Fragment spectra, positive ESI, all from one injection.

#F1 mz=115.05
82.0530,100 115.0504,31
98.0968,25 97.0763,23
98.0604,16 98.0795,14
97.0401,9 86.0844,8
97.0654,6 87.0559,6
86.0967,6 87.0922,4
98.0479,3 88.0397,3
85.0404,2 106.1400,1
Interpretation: By mass alone: 97.0401 C4H5N2O+, 87.0559 C3H7N2O+. tR 11.8 min.

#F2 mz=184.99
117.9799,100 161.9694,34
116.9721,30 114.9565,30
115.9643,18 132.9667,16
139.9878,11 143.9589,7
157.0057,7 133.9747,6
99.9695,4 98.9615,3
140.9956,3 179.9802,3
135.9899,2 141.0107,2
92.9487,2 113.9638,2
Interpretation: Likely inorganic or metal-containing ion. Confidence 0.80. tR 11.8 min.

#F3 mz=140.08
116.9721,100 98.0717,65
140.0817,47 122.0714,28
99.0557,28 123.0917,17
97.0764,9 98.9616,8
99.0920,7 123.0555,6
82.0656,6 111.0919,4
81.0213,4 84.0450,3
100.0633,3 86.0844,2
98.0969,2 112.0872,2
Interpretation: By mass alone: 122.0714 C6H8N3+, 98.0717 C4H8N3+. tR 11.8 min.

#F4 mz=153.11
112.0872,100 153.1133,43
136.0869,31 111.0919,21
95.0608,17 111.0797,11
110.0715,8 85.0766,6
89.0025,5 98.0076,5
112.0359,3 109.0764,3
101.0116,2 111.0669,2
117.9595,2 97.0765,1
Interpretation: By mass alone: 85.0766 C4H9N2+. tR 11.8 min.

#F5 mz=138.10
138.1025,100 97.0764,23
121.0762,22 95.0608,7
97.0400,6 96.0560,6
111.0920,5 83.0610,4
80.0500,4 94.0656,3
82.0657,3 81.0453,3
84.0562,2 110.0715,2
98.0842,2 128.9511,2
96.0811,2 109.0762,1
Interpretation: No annotation. tR 11.8 min.

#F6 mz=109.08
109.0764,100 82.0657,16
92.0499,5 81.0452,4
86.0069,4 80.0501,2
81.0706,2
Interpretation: Unknown. tR 11.8 min.

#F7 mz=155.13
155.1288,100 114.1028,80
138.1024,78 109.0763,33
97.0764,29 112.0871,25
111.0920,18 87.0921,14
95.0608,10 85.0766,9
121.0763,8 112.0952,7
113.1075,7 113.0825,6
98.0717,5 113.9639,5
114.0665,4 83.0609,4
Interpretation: By mass alone: 138.1024 C7H12N3+, 114.1028 C5H12N3+, 113.1075 C6H13N2+, 113.0825 C4H9N4+, 112.0871 C5H10N3+, 111.0920 C6H11N2+, 109.0763 C6H9N2+, 97.0764 C5H9N2+, 95.0608 C5H7N2+, 87.0921 C4H11N2+, 85.0766 C4H9N2+, 83.0609 C4H7N2+. tR 11.8 min.

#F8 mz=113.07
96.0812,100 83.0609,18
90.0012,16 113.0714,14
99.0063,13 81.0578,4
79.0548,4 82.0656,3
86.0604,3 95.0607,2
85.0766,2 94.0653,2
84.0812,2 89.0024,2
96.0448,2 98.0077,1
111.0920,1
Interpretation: By mass alone: 83.0609 C4H7N2+. tR 11.8 min.

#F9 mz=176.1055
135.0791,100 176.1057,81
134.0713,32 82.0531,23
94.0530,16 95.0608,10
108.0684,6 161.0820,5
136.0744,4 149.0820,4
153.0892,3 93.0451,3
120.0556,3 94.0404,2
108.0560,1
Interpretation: By mass alone: 134.0713 C7H8N3+. tR 11.8 min.

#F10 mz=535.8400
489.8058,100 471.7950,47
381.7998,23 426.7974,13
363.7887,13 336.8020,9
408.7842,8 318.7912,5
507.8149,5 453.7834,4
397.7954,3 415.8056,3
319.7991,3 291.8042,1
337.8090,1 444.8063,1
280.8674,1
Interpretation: Likely inorganic or metal-containing ion. Confidence 0.80. tR 11.8 min.

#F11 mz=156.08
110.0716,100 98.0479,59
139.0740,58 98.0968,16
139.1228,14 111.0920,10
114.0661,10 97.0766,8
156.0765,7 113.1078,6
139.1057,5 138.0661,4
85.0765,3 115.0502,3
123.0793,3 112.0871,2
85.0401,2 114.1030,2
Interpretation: No confident match or formula. tR 11.8 min.

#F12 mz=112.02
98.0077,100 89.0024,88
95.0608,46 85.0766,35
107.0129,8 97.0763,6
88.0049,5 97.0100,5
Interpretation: Not annotated. tR 11.8 min.

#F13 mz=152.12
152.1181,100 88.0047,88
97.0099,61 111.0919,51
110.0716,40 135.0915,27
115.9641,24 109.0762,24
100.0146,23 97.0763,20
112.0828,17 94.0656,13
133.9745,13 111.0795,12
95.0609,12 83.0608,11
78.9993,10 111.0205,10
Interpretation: By mass alone: 135.0915 C8H11N2+, 111.0919 C6H11N2+, 110.0716 C5H8N3+, 109.0762 C6H9N2+, 97.0763 C5H9N2+, 95.0609 C5H7N2+, 94.0656 C6H8N+, 83.0608 C4H7N2+. tR 11.8 min.

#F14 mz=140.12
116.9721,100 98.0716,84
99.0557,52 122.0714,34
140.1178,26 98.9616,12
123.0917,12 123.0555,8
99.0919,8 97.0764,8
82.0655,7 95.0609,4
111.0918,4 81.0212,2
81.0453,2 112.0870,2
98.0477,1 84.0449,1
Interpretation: By mass alone: 123.0917 C7H11N2+, 99.0919 C5H11N2+, 98.0716 C4H8N3+, 97.0764 C5H9N2+, 82.0655 C5H8N+. tR 11.8 min.

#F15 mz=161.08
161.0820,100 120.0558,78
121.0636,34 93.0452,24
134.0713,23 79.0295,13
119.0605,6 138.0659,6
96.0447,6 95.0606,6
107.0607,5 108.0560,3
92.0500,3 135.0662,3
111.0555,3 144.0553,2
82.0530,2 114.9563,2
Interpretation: By mass alone: 107.0607 C6H7N2+, 96.0447 C5H6NO+, 95.0606 C5H7N2+, 93.0452 C5H5N2+, 79.0295 C4H3N2+. tR 11.8 min.

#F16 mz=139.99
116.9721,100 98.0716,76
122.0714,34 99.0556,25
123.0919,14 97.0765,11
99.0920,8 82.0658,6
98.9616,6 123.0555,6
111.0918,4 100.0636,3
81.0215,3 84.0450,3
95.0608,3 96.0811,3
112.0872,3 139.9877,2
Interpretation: Likely inorganic or metal-containing ion. This scan alone may not settle the call. Confidence 0.78. tR 11.8 min.

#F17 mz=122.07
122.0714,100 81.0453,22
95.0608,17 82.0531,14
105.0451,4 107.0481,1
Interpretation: By mass alone: 105.0451 C6H5N2+, 95.0608 C5H7N2+, 81.0453 C4H5N2+. tR 11.8 min.

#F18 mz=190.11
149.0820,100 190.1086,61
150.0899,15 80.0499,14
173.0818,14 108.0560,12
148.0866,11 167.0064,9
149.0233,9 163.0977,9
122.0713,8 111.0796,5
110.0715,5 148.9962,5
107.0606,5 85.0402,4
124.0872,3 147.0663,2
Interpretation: By mass alone: 163.0977 C8H11N4+, 149.0820 C7H9N4+, 148.0866 C8H10N3+, 122.0713 C6H8N3+, 110.0715 C5H8N3+, 108.0560 C5H6N3+. tR 11.8 min.

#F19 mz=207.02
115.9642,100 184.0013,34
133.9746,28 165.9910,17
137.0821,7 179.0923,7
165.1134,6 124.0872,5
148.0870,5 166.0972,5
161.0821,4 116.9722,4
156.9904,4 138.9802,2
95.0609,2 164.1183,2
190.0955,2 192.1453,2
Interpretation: Unassigned. tR 11.8 min.

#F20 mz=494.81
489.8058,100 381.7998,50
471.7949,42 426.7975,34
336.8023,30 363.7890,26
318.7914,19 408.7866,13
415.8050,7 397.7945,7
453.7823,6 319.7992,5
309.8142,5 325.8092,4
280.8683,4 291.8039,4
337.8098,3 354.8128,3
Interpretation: Likely inorganic or metal-containing ion. Confidence 0.80. tR 11.9 min.

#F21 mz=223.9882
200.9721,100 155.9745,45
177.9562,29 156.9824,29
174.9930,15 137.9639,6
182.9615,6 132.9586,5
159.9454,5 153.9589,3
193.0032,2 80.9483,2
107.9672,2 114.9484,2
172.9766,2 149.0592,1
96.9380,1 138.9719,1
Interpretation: Likely inorganic or metal-containing ion. Confidence 0.80. tR 11.9 min.

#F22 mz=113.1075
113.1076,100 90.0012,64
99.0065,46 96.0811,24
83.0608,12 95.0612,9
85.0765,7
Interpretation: By mass alone: 96.0811 C6H10N+, 85.0765 C4H9N2+, 83.0608 C4H7N2+. tR 11.9 min.

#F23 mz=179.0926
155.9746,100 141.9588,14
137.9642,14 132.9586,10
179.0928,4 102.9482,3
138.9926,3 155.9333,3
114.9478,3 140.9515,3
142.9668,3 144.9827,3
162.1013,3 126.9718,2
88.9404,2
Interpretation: Likely inorganic or metal-containing ion. This scan alone may not settle the call. Confidence 0.78. tR 11.9 min.

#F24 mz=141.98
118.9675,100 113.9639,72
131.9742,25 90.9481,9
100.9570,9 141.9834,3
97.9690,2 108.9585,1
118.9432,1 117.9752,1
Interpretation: Likely inorganic or metal-containing ion. Confidence 0.80. tR 11.9 min.

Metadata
Source: Homo sapiens
Instrument: Q Exactive
Study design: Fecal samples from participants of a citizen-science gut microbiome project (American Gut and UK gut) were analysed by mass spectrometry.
Method: Q Exactive
Material: feces
Data set: AMG SeedGrant
Keywords: fecal, American gut, uk gut
